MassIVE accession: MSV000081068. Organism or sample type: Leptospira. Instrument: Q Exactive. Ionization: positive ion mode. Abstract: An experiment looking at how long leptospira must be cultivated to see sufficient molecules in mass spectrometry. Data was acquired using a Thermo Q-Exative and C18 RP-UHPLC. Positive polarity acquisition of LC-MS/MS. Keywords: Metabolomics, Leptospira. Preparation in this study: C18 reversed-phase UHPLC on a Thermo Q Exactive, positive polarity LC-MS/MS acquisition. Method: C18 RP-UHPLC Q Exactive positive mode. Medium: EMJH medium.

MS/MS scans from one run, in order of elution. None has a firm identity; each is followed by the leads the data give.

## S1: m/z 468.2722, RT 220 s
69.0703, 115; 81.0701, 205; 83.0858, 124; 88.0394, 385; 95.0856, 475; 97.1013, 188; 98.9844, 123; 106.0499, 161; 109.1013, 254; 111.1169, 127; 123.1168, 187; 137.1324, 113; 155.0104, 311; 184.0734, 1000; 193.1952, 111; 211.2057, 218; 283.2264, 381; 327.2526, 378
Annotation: Precursor loses C2H8NO4P to 327.2526. Fragment formulas: 283.2264 C17H31O3+, 184.0734 C5H15NO4P+, 95.0856 C7H11+, 88.0394 C3H6NO2+. Tentative composition C21H43NO8P+. Confidence 0.82.

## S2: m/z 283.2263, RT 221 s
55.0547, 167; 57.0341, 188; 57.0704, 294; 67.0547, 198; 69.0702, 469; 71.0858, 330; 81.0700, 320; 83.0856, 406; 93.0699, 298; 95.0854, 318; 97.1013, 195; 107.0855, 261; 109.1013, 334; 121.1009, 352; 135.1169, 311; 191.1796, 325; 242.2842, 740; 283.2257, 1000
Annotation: By mass alone: 121.1009 C9H13+, 109.1013 C8H13+, 83.0856 C6H11+, 71.0858 C5H11+, 69.0702 C5H9+.

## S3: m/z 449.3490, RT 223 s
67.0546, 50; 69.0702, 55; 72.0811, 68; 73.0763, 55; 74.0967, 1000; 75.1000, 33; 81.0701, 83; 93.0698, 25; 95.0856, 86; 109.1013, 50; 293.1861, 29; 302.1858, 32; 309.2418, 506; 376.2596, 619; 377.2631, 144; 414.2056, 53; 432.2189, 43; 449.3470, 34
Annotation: By mass alone: 95.0856 C7H11+, 81.0701 C6H9+, 74.0967 C4H12N+, 73.0763 C3H9N2+, 72.0811 C4H10N+. Formula candidates: C25H45N4O3+, score 0.25.

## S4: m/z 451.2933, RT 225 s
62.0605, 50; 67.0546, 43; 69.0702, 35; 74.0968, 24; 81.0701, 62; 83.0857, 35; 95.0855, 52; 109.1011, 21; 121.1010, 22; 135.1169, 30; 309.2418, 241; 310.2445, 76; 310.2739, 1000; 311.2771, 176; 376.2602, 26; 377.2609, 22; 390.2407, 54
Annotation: Precursor loses C2H8NO4P to 310.2739. Fragments: 390.2407 C19H37NO5P+, 310.2739 C19H36NO2+, 309.2418 C19H33O3+, 95.0855 C7H11+, 81.0701 C6H9+, 62.0605 C2H8NO+. Tentative composition C21H44N2O6P+. Confidence 0.58.
Ranked candidates for C21H43N2O6P [M+H]+: CCCCCCCCCCCCCC=CC(O)C(COP(=O)(O)OCCN)NC=O: 38% | other: 62%

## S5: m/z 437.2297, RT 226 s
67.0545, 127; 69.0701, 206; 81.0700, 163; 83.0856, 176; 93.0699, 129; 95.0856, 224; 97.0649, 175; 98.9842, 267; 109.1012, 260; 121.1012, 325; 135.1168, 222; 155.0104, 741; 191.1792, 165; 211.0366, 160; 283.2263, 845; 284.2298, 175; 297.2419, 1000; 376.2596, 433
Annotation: Main product ions: 297.2419 C18H33O3+, 283.2263 C17H31O3+. Tentative composition C20H38O8P+. Confidence 0.64.

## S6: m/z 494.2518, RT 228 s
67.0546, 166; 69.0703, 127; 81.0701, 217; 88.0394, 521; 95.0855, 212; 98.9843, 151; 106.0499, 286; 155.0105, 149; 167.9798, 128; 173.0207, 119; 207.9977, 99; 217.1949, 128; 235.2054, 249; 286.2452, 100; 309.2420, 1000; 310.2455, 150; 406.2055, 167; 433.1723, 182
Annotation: Assigned ions: 309.2420 C19H33O3+, 235.2054 C16H27O+, 106.0499 C3H8NO3+, 88.0394 C3H6NO2+. A weak lead: LPS 16:2, C22H40NO9P, [M+H]+. Confidence 0.62.

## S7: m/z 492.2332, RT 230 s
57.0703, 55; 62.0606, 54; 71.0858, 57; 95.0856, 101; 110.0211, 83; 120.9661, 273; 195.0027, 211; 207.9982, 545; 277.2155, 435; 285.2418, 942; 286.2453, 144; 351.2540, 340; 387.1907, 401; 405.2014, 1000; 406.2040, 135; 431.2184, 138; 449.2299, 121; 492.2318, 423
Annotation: Assigned ions: 405.2014 C17H35NaO7P+, 285.2418 C17H33O3+, 207.9982 C3H8NNaO6P+. A weak lead: LPS 14:0, C20H40NO9P, [M+Na]+. Confidence 0.63.

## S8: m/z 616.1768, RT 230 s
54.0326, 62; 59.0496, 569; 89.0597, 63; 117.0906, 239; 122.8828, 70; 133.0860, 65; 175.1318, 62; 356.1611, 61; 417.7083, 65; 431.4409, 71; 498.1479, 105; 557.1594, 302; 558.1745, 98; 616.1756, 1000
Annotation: By mass alone: 133.0860 C6H13O3+, 117.0906 C6H13O2+, 89.0597 C4H9O2+, 59.0496 C3H7O+.

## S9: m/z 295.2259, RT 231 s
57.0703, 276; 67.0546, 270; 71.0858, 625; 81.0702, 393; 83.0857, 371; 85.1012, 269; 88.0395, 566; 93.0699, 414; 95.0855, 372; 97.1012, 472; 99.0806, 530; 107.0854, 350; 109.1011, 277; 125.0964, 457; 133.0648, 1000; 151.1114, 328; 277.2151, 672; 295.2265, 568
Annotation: Precursor loses H2O to 277.2151. Peaks explained: 133.0648 C9H9O+, 99.0806 C6H11O+, 97.1012 C7H13+, 71.0858 C5H11+. Tentative composition C18H31O3+. Confidence 0.74.

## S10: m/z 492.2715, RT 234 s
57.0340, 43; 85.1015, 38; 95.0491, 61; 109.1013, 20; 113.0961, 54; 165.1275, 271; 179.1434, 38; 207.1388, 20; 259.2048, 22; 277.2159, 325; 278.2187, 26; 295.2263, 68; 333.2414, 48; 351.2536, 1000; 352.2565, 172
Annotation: Precursor loses C2H8NO4P to 351.2536. Fragment formulas: 351.2536 C21H35O4+, 295.2263 C18H31O3+, 277.2159 C18H29O2+, 165.1275 C11H17O+, 113.0961 C7H13O+, 95.0491 C6H7O+. Tentative composition C23H43NO8P+. Confidence 0.87.

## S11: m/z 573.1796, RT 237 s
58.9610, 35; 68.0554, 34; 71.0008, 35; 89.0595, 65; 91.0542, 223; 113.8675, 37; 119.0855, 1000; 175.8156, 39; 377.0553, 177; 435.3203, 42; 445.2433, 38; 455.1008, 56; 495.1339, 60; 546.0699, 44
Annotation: Formula candidates: C23H34NaO15+, score 0.70; C25H33O15+, score 0.11. Top candidate: [M+Na]+ of C23H34O15. Assuming C23H34NaO15+: fragment formulas: 377.0553 C10H17O15+, 119.0855 C9H11+, 91.0542 C7H7+.

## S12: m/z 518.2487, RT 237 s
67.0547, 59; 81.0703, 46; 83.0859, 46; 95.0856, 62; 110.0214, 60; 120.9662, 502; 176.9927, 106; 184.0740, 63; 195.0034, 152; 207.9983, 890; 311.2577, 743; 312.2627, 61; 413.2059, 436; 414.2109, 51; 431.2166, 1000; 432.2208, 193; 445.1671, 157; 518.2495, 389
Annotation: Fragment formulas: 431.2166 C19H37NaO7P+, 413.2059 C19H35NaO6P+, 311.2577 C19H35O3+, 207.9983 C3H8NNaO6P+. Likely the lipid LPS 16:1 (C22H42NO9P, [M+Na]+). Confidence 0.77.

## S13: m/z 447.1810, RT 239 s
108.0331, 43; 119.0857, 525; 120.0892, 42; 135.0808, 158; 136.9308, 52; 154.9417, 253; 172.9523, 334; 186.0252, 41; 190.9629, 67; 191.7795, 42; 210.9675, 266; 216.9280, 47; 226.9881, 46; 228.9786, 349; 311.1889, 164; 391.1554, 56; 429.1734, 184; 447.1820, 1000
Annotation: By mass alone: 135.0808 C9H11O+, 119.0857 C9H11+.

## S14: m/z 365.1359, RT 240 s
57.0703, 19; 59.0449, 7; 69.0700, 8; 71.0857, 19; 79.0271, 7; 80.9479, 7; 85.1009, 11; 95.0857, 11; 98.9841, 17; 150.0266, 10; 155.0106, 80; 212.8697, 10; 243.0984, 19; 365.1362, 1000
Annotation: Tentatively Di(propylene glycol) dibenzoate, CC(COCC(C)OC(=O)c1ccccc1)OC(=O)c1ccccc1 (C20H22O5, [M+Na]+). Likely class: Benzene and substituted derivatives. Another ion of the same compound would help confirm this. Confidence 0.54.

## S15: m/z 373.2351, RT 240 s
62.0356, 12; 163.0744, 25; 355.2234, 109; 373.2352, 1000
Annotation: Precursor loses H2O to 355.2234. Main product ions: 355.2234 C21H32NaO3+, 163.0744 C10H11O2+. Tentative composition C21H34NaO4+. Confidence 0.52.
Ranked candidates for C21H34O4 [M+Na]+: CCCCCC(C)(O)C=CC1CCC(=O)C1CC=CCCCC(=O)O: 27% | other: 73%

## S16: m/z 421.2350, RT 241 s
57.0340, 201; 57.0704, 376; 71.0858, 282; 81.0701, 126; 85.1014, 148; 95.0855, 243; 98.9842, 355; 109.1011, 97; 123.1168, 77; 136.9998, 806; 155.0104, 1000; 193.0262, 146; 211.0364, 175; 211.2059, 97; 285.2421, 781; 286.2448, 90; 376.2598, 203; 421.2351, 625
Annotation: Fragments: 285.2421 C17H33O3+, 155.0104 C3H8O5P+, 136.9998 C3H6O4P+, 57.0704 C4H9+. Likely the lipid LPG 14:0 (C20H41O9P, [M+H-2H2O]+). Confidence 0.75.

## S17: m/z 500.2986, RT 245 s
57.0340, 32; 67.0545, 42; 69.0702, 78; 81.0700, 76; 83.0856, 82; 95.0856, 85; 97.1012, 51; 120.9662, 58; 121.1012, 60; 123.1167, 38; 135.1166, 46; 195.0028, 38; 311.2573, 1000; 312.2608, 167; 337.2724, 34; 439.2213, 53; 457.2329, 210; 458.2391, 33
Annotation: Fragment formulas: 311.2573 C19H35O3+, 95.0856 C7H11+, 83.0856 C6H11+. C22H47NO9P+; most likely C22H43O9P as [M+NH4]+. No structure assigned. Likely class: Glycerophospholipids. Confidence 0.85.

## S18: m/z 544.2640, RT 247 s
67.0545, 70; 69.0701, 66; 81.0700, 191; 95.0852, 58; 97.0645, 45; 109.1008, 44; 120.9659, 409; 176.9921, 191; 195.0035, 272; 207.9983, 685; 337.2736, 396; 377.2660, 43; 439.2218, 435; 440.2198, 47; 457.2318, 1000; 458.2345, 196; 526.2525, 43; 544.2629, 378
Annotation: Fragment formulas: 457.2318 C21H39NaO7P+, 439.2218 C21H37NaO6P+, 207.9983 C3H8NNaO6P+. Likely the lipid LPS 18:2 (C24H44NO9P, [M+Na]+). Confidence 0.89.

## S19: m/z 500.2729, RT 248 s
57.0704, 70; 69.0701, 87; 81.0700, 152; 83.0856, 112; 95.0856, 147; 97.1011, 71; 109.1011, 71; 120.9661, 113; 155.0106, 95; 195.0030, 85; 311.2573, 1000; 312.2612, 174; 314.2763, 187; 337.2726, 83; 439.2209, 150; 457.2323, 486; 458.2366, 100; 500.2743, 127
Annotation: By mass alone: 109.1011 C8H13+, 95.0856 C7H11+, 83.0856 C6H11+, 81.0700 C6H9+, 69.0701 C5H9+. Formula candidates: C25H39N3NaO6+, score 0.13. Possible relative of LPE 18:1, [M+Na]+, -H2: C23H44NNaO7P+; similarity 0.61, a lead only.

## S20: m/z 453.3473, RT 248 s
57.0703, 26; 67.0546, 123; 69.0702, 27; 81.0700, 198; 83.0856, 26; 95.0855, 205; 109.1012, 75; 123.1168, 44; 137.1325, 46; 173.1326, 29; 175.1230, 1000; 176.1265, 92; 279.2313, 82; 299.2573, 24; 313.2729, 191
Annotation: By mass alone: 109.1012 C8H13+, 95.0855 C7H11+, 81.0700 C6H9+, 67.0546 C5H7+. Formula candidates: C29H45N2O2+, score 0.48.

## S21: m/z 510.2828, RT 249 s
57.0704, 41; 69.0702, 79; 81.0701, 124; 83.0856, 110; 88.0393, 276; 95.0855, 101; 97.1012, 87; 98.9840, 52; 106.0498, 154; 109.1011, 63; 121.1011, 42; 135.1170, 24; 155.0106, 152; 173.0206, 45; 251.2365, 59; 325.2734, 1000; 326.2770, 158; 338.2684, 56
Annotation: Main product ions: 325.2734 C20H37O3+, 106.0498 C3H8NO3+, 88.0393 C3H6NO2+. A weak lead: LPS 17:1, C23H44NO9P, [M+H]+. Confidence 0.64.

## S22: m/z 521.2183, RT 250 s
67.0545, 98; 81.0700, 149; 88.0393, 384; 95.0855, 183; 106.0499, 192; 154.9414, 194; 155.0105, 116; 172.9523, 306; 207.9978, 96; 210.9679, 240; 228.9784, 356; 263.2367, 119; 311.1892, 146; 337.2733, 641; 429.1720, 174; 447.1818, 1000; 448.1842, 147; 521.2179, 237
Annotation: By mass alone: 106.0499 C3H8NO3+, 95.0855 C7H11+, 88.0393 C3H6NO2+, 81.0700 C6H9+, 67.0545 C5H7+.

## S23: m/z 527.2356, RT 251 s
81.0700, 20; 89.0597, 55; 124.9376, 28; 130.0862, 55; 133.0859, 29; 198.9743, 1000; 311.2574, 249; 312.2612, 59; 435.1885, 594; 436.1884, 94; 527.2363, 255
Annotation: By mass alone: 130.0862 C6H12NO2+, 89.0597 C4H9O2+.

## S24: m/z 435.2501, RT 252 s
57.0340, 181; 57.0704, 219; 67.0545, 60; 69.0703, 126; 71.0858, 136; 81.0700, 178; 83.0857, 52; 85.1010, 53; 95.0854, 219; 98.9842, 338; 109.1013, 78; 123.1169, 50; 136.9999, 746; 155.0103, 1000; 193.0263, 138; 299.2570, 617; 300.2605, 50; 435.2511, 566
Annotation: Main product ions: 155.0103 C3H8O5P+, 136.9999 C3H6O4P+. A weak lead: LPG 15:0, C21H43O9P, [M+H-2H2O]+. Confidence 0.64.

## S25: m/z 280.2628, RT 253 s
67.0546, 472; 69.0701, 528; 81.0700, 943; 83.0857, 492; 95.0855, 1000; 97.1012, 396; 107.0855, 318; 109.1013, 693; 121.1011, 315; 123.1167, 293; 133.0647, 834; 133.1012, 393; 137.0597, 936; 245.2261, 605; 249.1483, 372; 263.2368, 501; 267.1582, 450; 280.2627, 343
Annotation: Precursor loses NH3 to 263.2368, H2O + NH3 to 245.2261. Fragment formulas: 95.0855 C7H11+, 81.0700 C6H9+. Likely the lipid FA 18:2 amide (C18H33NO, [M+H]+). Confidence 0.74.
